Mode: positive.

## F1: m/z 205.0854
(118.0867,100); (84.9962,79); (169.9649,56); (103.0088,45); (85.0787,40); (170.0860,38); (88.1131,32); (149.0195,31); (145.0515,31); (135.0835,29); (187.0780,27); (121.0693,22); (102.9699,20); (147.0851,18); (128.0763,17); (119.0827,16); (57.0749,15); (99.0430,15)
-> Likely calcium adduct ion: CaC6H17N2O3+. A better scan would help confirm this. (p = 0.69). Retention 6 s.

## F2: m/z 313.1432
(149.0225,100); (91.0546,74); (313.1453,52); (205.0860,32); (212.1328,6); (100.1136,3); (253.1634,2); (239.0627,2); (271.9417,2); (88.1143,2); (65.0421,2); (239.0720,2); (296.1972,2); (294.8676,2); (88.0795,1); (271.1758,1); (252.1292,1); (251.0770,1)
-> Likely Benzyl butyl phthalate, CCCCOC(=O)c1ccccc1C(=O)OCc1ccccc1 or a close isomer (C19H20O4, [M+H]+). Likely class: Benzene and substituted derivatives. (p = 0.81). Retention 6 s.
Ranked candidates for C19H20O4 [M+H]+: Benzyl butyl phthalate, CCCCOC(=O)c1ccccc1C(=O)OCc1ccccc1 45%; other 55%

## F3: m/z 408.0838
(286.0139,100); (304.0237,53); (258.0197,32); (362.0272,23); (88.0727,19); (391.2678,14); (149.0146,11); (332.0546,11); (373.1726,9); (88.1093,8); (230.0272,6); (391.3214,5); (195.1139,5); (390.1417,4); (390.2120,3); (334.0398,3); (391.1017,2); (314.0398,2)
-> Ion formula probably C19H19ClNO7+. A better scan would help confirm this. Retention 21 s.

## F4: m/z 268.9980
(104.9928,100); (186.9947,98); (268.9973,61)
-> Likely salt cluster ion: C6H9O6Na4+. (p = 0.97). Retention 21 s.

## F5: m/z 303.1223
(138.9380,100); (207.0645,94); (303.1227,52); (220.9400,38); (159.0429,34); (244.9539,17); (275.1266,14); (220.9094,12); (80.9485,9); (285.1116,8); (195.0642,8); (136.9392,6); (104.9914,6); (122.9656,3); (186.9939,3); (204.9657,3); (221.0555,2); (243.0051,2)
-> Ion formula probably C17H19O5+. A better scan would help confirm this. Retention 22 s.

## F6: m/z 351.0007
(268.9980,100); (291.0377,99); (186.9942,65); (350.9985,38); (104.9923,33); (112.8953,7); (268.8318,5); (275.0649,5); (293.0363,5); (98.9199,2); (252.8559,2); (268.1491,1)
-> Likely salt cluster ion: C8H12O8Na5+. A better scan would help confirm this. (p = 0.85). Retention 22 s.

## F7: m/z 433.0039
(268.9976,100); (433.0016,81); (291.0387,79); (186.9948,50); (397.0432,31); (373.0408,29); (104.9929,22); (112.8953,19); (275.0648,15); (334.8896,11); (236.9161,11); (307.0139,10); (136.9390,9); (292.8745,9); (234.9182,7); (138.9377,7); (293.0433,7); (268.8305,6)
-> Likely salt cluster ion: C10H15O10Na6+. A better scan would help confirm this. (p = 0.67). Retention 23 s.

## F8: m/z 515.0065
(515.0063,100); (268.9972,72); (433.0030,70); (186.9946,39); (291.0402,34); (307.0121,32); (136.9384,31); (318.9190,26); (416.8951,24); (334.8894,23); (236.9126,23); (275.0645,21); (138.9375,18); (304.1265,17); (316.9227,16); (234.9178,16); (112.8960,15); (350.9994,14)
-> Reads as inorganic or metal-containing ion. (p = 0.80). Retention 23 s.

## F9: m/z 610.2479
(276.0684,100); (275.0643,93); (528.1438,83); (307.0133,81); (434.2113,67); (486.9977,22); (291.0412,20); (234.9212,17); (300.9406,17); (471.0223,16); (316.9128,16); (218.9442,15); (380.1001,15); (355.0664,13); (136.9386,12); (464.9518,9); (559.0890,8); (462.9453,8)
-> Ion formula probably C29H40NO13+. A better scan would help confirm this. Retention 23 s.

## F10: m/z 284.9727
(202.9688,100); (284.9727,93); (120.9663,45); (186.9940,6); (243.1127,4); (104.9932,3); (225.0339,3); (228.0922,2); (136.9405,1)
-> Reads as inorganic or metal-containing ion. (p = 0.80). Retention 24 s.

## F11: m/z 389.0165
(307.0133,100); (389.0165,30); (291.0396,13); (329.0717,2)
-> Ion formula probably C16H12F2KN2O3S+. Another ion of the same compound would help confirm this. Retention 25 s.

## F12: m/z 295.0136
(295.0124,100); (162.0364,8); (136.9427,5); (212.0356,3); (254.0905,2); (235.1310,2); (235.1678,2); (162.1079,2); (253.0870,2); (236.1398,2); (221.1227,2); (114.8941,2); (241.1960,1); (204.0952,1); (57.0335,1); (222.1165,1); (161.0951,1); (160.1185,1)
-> Reads as inorganic or metal-containing ion. A better scan would help confirm this. (p = 0.78). Retention 27 s.

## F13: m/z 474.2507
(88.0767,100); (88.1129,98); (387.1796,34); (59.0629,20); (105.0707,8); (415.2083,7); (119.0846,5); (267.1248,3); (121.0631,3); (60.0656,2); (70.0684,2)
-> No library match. Formula: undetermined. Low-mass fragments fit 105.0707 C8H9+, 88.1129 C5H14N+. Retention 30 s.

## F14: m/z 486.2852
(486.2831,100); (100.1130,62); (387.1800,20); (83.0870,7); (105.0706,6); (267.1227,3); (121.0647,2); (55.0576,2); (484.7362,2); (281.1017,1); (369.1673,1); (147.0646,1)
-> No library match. Ranked ion formulas (unconfirmed): C28H40NO6+ (76% of fragment height). Low-mass fragments fit 105.0706 C8H9+, 100.1130 C6H14N+. Retention 30 s.

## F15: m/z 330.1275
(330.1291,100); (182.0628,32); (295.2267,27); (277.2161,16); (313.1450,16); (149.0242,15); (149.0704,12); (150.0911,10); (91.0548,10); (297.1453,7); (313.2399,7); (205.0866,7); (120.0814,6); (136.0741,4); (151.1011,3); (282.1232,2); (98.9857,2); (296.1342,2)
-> The ion is C17H20N3O2S+. A better scan would help confirm this. Retention 32 s.

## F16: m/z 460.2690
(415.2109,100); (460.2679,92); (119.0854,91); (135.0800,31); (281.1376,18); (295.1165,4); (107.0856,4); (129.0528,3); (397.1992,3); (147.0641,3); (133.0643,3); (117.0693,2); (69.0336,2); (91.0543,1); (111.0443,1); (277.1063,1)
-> Main product ions: 415.2109 C24H31O6+, 135.0800 C9H11O+, 119.0854 C9H11+. Ion formula probably C26H38NO6+. (p = 0.59). Retention 32 s.

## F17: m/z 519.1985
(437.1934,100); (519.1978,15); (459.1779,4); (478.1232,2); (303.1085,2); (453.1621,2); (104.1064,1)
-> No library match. Ranked ion formulas (unconfirmed): C25H31N2O10+ (91% of fragment height). Retention 35 s.

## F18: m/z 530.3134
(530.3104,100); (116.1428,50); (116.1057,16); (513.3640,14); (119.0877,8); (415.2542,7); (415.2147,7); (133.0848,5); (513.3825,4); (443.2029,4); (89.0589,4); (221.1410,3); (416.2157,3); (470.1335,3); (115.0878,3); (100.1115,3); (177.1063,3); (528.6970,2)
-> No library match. Formula: undetermined. Low-mass fragments fit 116.1428 C7H18N+, 100.1115 C6H14N+, 89.0589 C4H9O2+. Retention 36 s.

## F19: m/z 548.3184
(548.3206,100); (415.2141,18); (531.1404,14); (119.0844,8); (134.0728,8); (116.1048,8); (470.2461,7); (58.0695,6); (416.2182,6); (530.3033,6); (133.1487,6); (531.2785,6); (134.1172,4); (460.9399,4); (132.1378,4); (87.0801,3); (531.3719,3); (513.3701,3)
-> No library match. Formula: undetermined. Low-mass fragments fit 134.1172 C6H16NO2+, 132.1378 C7H18NO+. Retention 36 s.

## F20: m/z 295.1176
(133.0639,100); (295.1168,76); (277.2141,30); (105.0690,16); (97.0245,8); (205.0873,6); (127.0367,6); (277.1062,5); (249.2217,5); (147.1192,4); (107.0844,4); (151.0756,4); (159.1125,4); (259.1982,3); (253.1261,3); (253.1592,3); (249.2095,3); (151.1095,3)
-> C15H19O6+; most likely C15H18O6 as [M+H]+. No structure assigned. A better scan would help confirm this. (p = 0.72). Retention 37 s.

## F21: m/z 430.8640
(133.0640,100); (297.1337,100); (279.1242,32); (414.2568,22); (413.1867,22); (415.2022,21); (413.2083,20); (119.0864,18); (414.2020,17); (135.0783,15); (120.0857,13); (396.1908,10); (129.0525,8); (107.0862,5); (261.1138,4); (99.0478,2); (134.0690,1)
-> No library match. Formula: undetermined. Low-mass fragments fit 119.0864 C9H11+, 107.0862 C8H11+. Retention 37 s.

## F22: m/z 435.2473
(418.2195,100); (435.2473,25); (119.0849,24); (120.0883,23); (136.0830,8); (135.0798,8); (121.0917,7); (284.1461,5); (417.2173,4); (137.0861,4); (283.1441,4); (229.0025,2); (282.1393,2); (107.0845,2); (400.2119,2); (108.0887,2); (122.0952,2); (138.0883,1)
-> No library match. Formula: undetermined. Neutral losses: NH3 to 418.2195. Low-mass fragments fit 119.0849 C9H11+. Retention 38 s.

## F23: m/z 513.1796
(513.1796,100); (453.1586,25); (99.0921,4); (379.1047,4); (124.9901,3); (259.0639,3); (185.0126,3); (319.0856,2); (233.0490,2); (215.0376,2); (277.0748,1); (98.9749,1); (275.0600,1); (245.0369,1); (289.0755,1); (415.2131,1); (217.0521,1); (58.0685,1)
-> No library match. Formula: undetermined. Neutral losses: C2H4O2 to 453.1586. Low-mass fragments fit 99.0921 C5H11N2+. Retention 38 s.

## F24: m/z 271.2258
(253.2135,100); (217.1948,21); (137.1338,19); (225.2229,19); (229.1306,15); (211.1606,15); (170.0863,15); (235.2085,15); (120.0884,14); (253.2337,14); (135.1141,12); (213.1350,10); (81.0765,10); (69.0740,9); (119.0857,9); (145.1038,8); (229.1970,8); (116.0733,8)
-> The ion is C16H31O3+. A better scan would help confirm this. Retention 42 s.

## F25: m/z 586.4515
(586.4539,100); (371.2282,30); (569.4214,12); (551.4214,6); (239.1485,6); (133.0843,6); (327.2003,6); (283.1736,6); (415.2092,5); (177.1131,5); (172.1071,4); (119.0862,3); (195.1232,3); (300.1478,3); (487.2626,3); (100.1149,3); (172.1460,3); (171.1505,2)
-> Ion formula probably C29H64NO10+. The call may need more than this one scan. (p = 0.55). Retention 45 s.
Ranked candidates for C29H60O10 [M+NH4]+: CCOCC(C)OCC(C)OCC(C)OCC(C)OCC(C)OCC(C)OCC(C)OCC(C)OCC(C)O 19%; CCOC(C)COC(C)COC(C)COC(C)COC(C)COC(C)COC(C)COC(C)COC(C)CO 14%; other 67%

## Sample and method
Organism or sample type: Homo sapiens
Study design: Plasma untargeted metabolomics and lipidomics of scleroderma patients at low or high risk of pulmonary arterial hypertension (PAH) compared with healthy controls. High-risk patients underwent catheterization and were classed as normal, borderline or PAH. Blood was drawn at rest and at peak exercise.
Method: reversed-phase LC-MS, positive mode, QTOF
Clinical group: scleroderma, high risk, normal pulmonary pressures
Treatment: rest
Material: plasma
Study: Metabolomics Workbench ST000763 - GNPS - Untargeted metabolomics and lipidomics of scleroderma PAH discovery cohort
